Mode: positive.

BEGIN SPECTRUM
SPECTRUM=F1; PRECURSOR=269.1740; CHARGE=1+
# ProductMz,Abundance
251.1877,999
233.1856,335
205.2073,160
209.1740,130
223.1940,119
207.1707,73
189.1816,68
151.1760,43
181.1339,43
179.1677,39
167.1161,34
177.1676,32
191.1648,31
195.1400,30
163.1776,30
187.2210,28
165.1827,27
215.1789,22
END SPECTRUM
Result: Tentative composition C15H25O4+. A better scan would help confirm this. Some main peaks are unassigned, so the spectrum may be mixed. It comes off at 2.7 min.

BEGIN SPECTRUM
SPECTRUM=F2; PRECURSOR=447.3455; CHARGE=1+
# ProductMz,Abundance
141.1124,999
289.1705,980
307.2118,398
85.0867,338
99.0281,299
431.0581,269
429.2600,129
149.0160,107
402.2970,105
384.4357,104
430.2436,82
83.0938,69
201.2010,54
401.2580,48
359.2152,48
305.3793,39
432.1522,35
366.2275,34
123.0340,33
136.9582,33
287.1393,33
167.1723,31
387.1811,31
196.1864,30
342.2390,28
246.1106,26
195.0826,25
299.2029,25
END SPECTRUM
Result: Tentative composition C28H47O4+. A better scan would help confirm this. Some main peaks are unassigned, so the spectrum may be mixed. It comes off at 0.3 min.

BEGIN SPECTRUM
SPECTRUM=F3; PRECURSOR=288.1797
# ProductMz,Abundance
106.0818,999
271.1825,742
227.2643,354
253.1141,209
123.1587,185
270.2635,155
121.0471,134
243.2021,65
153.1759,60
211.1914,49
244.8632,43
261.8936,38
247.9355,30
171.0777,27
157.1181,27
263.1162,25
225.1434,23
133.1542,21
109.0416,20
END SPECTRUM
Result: Composition C14H26NO5+; not identified further. A better scan would help confirm this. Some main peaks are unassigned, so the spectrum may be mixed. It comes off at 1.8 min.

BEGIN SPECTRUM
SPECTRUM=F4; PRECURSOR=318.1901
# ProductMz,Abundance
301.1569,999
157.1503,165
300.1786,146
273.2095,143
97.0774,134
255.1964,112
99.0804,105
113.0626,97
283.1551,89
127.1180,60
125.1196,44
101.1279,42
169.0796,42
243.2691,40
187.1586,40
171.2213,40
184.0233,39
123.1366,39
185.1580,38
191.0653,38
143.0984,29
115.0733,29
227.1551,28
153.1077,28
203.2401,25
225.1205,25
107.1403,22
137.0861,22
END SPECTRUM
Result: Neutral losses: H2O to 300.1786. Small ions: 99.0804 C6H11O+. Formula: undetermined. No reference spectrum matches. It comes off at 2.3 min.

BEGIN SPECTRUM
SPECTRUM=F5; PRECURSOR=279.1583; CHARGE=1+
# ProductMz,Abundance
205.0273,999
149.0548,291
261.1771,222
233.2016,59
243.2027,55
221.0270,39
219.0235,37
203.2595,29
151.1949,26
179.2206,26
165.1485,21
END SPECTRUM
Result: Composition C16H23O4+; not identified further. A better scan would help confirm this. Some main peaks are unassigned, so the spectrum may be mixed. It comes off at 2.3 min.

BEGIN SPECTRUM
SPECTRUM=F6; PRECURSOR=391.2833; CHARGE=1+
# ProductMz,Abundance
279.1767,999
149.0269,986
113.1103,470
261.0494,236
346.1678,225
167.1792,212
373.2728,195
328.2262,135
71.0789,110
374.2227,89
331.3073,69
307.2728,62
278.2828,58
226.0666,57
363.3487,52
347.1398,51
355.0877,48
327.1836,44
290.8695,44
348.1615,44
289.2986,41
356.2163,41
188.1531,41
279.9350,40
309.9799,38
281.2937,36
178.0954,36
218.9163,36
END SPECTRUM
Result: Tentative composition C24H39O4+. Some main peaks are unassigned, so the spectrum may be mixed. It comes off at 0.4 min.

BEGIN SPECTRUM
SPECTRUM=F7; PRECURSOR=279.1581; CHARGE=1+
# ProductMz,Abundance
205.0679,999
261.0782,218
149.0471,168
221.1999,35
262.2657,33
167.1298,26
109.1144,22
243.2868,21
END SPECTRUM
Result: Composition C16H23O4+; not identified further. A better scan would help confirm this. Some main peaks are unassigned, so the spectrum may be mixed. It comes off at 1.3 min.

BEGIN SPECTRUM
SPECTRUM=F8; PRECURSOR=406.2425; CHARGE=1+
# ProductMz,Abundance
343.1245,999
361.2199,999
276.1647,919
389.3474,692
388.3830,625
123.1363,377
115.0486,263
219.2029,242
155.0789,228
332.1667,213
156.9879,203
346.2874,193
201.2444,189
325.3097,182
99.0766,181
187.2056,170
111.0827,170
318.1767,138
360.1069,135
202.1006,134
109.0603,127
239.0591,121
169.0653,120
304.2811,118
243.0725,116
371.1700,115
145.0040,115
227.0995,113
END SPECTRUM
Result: Neutral losses: CH3NO to 361.2199. Formula: undetermined. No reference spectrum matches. It comes off at 0.3 min.

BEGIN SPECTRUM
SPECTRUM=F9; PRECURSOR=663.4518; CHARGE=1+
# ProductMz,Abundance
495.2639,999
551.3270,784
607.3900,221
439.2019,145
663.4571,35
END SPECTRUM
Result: Likely Tris(2,4-di-tert-butylphenyl)phosphate, CC(C)(C)c1ccc(OP(=O)(Oc2ccc(C(C)(C)C)cc2C(C)(C)C)Oc2ccc(C(C)(C)C)cc2C(C)(C)C)c(C(C)(C)C)c1 or a close isomer (C42H63O4P, [M+H]+). It comes off at 1.7 min.
Annotated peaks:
  439.2019: C26H32O4P+
  495.2639: C30H40O4P+
  551.3270: C34H48O4P+
  607.3900: C38H56O4P+ (C4H8 lost)
  663.4571: C42H64O4P+ precursor
Ranked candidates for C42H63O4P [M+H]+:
  Tris(2,4-di-tert-butylphenyl)phosphate, CC(C)(C)c1ccc(OP(=O)(Oc2ccc(C(C)(C)C)cc2C(C)(C)C)Oc2ccc(C(C)(C)C)cc2C(C)(C)C)c(C(C)(C)C)c1: 40%
  tris(3,5-ditert-butylphenyl) phosphate, CC(C)(C)c1cc(OP(=O)(Oc2cc(C(C)(C)C)cc(C(C)(C)C)c2)Oc2cc(C(C)(C)C)cc(C(C)(C)C)c2)cc(C(C)(C)C)c1: 4%
  something else: 56%

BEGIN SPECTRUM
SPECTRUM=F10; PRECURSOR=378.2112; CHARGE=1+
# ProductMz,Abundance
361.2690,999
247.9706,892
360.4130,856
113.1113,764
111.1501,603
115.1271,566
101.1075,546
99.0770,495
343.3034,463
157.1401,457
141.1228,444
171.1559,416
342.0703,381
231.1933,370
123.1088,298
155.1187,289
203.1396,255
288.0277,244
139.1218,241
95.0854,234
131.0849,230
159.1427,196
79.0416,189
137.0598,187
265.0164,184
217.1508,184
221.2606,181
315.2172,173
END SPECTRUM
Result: Small ions: 139.1218 C8H15N2+, 131.0849 C10H11+, 101.1075 C5H13N2+, 95.0854 C7H11+. Formula: undetermined. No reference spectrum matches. It comes off at 1.2 min.

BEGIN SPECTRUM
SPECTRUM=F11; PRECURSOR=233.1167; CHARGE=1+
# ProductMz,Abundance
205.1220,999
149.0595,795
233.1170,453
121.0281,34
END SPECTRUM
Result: Tentatively 5-(4-ethoxyphenyl)-3-methyl-5-oxopentanoic acid, CCOc1ccc(C(=O)CC(C)CC(=O)O)cc1 or a related isomer (C14H18O4, [M+H-H2O]+). It comes off at 2.8 min.
Annotated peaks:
  149.0595: C9H9O2+ (C5H8O lost)
  205.1220: C13H17O2+ (CO lost)
  233.1170: C14H17O3+ precursor
Ranked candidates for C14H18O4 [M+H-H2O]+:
  5-(4-ethoxyphenyl)-3-methyl-5-oxopentanoic acid, CCOc1ccc(C(=O)CC(C)CC(=O)O)cc1: 30%
  something else: 70%

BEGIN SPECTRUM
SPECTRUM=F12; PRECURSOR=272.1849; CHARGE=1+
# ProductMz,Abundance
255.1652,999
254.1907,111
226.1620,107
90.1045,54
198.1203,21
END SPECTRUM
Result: Composition C14H26NO4+; not identified further. A better scan would help confirm this. Some main peaks are unassigned, so the spectrum may be mixed. It comes off at 2.8 min.

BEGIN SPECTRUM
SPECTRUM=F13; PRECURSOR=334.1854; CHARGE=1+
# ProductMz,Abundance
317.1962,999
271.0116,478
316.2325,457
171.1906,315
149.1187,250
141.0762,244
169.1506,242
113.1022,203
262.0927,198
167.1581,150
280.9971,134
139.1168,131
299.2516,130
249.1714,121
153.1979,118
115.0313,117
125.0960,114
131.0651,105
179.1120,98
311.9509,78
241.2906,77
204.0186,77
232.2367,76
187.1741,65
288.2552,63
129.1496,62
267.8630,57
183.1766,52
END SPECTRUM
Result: Small ions: 141.0762 C5H9N4O+, 125.0960 C8H13O+. Formula: undetermined. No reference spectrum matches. It comes off at 1.3 min.

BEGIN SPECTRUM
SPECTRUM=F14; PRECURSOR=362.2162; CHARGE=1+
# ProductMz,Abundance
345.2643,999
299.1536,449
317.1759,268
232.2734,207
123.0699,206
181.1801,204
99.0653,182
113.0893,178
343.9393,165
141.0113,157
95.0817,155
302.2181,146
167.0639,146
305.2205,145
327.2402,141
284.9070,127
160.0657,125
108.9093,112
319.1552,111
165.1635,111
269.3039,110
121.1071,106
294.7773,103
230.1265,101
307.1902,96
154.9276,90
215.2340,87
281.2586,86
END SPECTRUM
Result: Small ions: 165.1635 C12H21+, 99.0653 C3H7N4+. Formula: undetermined. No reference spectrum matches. It comes off at 0.2 min.

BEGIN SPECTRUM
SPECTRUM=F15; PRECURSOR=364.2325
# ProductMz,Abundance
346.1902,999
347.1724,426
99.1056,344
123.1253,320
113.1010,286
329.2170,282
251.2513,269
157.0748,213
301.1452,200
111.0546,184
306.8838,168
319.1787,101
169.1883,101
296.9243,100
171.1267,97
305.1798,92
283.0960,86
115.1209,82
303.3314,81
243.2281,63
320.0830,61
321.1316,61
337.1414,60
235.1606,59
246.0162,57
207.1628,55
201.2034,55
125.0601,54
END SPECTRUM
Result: Small ions: 157.0748 C10H9N2+, 125.0601 C7H9O2+, 111.0546 C5H7N2O+. Formula: undetermined. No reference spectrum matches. It comes off at 1.6 min.

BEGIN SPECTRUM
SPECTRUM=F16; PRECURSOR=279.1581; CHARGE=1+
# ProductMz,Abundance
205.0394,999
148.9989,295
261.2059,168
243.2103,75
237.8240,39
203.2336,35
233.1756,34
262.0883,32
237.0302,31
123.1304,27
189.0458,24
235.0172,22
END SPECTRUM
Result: Composition C16H23O4+; not identified further. A better scan would help confirm this. Some main peaks are unassigned, so the spectrum may be mixed. It comes off at 0.2 min.

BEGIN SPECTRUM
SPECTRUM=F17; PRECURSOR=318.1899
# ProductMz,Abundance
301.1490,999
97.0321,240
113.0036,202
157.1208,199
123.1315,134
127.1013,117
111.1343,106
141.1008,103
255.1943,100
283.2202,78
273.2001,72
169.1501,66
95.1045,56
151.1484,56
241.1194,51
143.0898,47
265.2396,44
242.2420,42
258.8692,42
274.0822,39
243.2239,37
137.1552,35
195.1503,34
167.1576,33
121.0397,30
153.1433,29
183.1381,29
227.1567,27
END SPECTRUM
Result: Tentative composition C15H28NO6+. A better scan would help confirm this. It comes off at 1.3 min.

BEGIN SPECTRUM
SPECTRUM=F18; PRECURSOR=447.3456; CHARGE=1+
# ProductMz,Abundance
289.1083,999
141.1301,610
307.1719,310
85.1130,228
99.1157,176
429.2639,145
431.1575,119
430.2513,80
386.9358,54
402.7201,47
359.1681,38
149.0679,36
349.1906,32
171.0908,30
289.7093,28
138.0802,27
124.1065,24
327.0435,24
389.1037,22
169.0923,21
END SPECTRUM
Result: Tentative composition C28H47O4+. A better scan would help confirm this. Some main peaks are unassigned, so the spectrum may be mixed. It comes off at 1.4 min.

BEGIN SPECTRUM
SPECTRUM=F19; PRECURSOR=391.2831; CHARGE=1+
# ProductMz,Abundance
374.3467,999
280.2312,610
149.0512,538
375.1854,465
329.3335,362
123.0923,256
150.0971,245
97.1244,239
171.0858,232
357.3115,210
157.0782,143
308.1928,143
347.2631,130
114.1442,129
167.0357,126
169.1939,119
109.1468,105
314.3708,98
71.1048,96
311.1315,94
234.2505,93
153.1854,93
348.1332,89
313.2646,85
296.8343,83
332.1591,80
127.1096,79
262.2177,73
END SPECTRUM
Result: Tentative composition C24H39O4+. A better scan would help confirm this. Some main peaks are unassigned, so the spectrum may be mixed. It comes off at 1.4 min.

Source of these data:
Species: Homo sapiens
MS platform: LTQ Orbitrap Velos
Run details: extract: MPLEx chloroform phase (lipids); material: primary human microvascular endothelial cells; method: lipidomics, positive mode, HSS T3 column, LTQ Orbitrap Velos; treatment: mock infection; time: 0 h
Title: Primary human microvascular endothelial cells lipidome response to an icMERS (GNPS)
